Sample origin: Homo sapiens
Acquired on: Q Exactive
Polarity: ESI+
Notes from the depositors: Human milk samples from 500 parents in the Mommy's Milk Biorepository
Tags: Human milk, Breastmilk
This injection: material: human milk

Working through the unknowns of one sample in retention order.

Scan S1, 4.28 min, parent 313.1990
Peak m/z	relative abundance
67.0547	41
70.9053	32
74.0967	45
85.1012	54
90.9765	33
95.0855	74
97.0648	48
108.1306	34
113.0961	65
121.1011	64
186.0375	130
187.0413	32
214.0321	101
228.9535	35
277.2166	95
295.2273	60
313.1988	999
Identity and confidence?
Fragments with one fitting formula: 121.1011 C9H13+, 113.0961 C7H13O+, 97.0648 C6H9O+, 95.0855 C7H11+, 85.1012 C6H13+, 74.0967 C4H12N+, 67.0547 C5H7+. No confident formula. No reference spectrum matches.

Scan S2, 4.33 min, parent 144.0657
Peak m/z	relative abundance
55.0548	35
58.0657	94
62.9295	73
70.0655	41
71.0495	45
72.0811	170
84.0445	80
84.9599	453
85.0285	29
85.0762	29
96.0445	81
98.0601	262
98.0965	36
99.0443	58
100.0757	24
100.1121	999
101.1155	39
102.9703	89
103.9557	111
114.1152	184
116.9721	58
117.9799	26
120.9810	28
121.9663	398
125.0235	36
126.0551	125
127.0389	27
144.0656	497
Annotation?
Ion formula C6H10NO3+; adduct and structure open. Another ion of the same compound would help confirm this. Some main peaks are unassigned, so the spectrum may be mixed.

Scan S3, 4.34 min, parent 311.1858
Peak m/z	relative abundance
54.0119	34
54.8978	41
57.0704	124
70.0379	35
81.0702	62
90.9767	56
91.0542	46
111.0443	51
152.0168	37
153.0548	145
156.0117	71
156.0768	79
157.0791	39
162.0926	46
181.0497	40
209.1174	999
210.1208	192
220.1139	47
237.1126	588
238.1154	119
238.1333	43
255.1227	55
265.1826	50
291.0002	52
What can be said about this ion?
Ion C17H27O5+, likely [M+H]+ of C17H26O5; structure open.
Peaks: m/z 57.0704 C4H9+; m/z 81.0702 C6H9+; m/z 91.0542 C7H7+; m/z 111.0443 C6H7O2+; m/z 153.0548 C8H9O3+; m/z 209.1174 C12H17O3+; m/z 237.1126 C13H17O4+; m/z 255.1227 C13H19O5+
